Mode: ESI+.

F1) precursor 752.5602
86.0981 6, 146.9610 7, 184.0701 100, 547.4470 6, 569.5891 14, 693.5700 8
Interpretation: Ion formula probably C43H79NO7P+. Observed at 23.4 min.

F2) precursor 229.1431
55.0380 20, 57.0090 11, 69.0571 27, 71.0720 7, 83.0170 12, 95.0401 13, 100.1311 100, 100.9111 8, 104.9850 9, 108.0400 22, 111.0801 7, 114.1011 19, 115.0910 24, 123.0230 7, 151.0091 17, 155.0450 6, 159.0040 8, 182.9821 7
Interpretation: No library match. Formula: undetermined. Observed at 23.4 min.

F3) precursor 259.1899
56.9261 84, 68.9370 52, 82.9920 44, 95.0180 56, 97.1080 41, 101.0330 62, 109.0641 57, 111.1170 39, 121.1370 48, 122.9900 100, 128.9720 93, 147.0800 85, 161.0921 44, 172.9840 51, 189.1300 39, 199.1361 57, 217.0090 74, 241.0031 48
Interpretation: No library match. Formula: undetermined. Observed at 23.5 min.

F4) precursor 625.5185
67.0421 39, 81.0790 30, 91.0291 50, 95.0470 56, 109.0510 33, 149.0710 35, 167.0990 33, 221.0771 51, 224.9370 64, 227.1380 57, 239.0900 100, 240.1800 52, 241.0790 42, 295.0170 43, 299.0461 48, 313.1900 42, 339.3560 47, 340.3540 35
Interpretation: Ion formula probably C41H69O4+. A better scan would help confirm this. Some main peaks are unassigned, so the spectrum may be mixed. Observed at 23.5 min.

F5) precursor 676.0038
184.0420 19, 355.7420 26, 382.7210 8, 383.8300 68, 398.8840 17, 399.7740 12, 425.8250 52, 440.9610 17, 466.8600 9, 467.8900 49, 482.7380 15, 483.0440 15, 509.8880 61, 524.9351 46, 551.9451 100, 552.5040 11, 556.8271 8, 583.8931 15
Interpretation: Likely inorganic or metal-containing ion. (p = 0.65). Observed at 23.5 min.

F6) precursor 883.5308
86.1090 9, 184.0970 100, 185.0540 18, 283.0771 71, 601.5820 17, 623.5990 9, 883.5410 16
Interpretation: Ion formula probably C45H81NaO13P+. This ion alone may not settle the call. Observed at 23.5 min.

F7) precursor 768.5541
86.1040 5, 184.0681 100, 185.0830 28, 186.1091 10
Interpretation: Composition C43H79NO8P+; not identified further. Some main peaks are unassigned, so the spectrum may be mixed. Observed at 23.4 min.

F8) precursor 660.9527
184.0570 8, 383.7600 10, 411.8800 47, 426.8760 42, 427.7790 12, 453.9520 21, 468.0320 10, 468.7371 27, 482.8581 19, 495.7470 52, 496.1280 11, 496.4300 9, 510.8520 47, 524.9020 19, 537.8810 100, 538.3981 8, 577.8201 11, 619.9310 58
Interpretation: Likely inorganic or metal-containing ion. (p = 0.65). Observed at 23.4 min.

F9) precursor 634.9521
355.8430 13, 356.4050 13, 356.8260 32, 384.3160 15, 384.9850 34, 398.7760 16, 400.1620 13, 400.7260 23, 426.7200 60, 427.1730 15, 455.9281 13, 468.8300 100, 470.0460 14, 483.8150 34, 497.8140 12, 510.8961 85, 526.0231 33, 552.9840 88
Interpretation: Likely inorganic or metal-containing ion. (p = 0.65). Observed at 23.3 min.

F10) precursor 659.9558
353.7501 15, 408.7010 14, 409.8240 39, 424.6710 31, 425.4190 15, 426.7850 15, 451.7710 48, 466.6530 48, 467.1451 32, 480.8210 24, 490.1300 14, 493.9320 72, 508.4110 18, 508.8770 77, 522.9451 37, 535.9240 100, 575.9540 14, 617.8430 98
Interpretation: Likely inorganic or metal-containing ion. (p = 0.65). Observed at 23.5 min.

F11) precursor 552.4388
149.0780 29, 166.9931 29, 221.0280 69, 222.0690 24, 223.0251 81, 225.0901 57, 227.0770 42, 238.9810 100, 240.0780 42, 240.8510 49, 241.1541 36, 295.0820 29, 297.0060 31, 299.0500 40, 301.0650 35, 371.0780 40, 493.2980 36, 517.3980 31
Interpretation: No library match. Formula: undetermined. Observed at 23.5 min.

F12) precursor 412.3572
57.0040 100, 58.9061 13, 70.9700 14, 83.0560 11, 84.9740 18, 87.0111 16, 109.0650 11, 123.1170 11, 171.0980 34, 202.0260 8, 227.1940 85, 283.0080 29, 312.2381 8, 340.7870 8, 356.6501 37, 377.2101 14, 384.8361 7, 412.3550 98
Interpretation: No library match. Formula: undetermined. Observed at 23.4 min.

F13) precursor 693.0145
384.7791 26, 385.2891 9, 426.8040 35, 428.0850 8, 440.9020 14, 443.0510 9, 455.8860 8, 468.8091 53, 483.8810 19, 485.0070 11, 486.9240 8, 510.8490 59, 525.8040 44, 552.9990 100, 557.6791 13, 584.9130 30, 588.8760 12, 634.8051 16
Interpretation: Likely inorganic or metal-containing ion. (p = 0.65). Observed at 23.4 min.

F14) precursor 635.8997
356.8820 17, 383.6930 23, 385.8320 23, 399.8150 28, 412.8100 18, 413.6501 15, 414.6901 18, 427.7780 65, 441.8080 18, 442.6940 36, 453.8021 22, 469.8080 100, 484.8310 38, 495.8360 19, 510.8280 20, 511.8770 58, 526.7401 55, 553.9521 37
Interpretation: Likely inorganic or metal-containing ion. (p = 0.65). Observed at 23.4 min.

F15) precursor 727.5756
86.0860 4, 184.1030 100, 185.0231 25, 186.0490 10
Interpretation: Composition C41H80N2O6P+; not identified further. A better scan would help confirm this. Some main peaks are unassigned, so the spectrum may be mixed. Observed at 23.3 min.

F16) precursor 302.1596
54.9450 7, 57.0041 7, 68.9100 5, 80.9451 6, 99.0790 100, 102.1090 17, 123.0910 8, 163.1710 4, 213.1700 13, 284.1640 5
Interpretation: Ion formula probably C14H24NO6+. A better scan would help confirm this. Observed at 23.4 min.

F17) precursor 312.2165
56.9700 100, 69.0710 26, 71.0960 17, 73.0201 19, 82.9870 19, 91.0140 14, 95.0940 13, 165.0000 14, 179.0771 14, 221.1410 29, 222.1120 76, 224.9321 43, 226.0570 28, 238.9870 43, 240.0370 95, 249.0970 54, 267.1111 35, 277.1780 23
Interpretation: Ion formula probably C17H30NO4+. A better scan would help confirm this. Some main peaks are unassigned, so the spectrum may be mixed. Observed at 23.4 min.

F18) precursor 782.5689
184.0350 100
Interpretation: Ion formula probably C44H81NO8P+. Observed at 23.4 min.

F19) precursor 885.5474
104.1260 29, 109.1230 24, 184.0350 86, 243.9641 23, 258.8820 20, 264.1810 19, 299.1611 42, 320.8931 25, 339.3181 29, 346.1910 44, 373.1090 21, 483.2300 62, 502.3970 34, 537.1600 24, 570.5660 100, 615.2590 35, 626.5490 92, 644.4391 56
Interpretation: Ion formula probably C47H82O13P+. This ion alone may not settle the call. Observed at 23.5 min.

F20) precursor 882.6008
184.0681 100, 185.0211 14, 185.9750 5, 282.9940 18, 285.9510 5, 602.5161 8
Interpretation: Composition C52H85NO8P+; not identified further. Some main peaks are unassigned, so the spectrum may be mixed. Observed at 23.4 min.

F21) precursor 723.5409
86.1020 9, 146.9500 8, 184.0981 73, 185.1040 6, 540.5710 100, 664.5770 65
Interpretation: Probably SM 34:2;O2, C39H77N2O6P, as [M+Na]+. A better scan would help confirm this. (p = 0.85). Observed at 23.4 min.
Annotated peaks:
  m/z 540.5710 C35H74NO2+ (loss of C4H3NNaO4P)

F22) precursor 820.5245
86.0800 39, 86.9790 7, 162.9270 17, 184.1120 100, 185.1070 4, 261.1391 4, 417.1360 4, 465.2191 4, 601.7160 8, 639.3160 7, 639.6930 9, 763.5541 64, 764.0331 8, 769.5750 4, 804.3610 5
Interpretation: Ion formula probably C44H80KNO8P+. This ion alone may not settle the call. Observed at 23.3 min.

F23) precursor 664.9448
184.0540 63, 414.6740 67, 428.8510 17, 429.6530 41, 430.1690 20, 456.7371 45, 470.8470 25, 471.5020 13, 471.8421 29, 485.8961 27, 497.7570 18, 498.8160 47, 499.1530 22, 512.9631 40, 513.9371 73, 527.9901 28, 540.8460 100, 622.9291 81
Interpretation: Likely inorganic or metal-containing ion. (p = 0.65). Observed at 23.4 min.

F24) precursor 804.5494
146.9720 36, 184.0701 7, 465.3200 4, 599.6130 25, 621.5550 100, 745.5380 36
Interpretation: Ion formula probably C44H80NNaO8P+. A better scan would help confirm this. (p = 0.56). Observed at 23.4 min.
Annotated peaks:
  m/z 146.9720 C3H2NO4P+•
  m/z 599.6130 C42H79O+

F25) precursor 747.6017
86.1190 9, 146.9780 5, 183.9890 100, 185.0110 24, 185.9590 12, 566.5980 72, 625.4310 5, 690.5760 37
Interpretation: Ion formula probably C41H84N2O7P+. A better scan would help confirm this. (p = 0.77). Observed at 23.3 min.
Annotated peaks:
  m/z 185.0110 C6H6N2O3P+
  m/z 690.5760 C39H81NO6P+ (loss of C2H3NO)

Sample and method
Organism: Homo sapiens
Instrument: Orbitrap Eclipse
Study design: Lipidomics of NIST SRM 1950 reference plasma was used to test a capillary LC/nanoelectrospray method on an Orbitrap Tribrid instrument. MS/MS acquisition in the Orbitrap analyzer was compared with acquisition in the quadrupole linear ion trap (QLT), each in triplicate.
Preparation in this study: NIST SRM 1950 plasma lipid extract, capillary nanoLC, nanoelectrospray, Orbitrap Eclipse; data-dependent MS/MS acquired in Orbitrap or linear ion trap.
Sample: material: plasma (NIST SRM 1950 reference material); method: MS/MS in quadrupole linear ion trap
Title: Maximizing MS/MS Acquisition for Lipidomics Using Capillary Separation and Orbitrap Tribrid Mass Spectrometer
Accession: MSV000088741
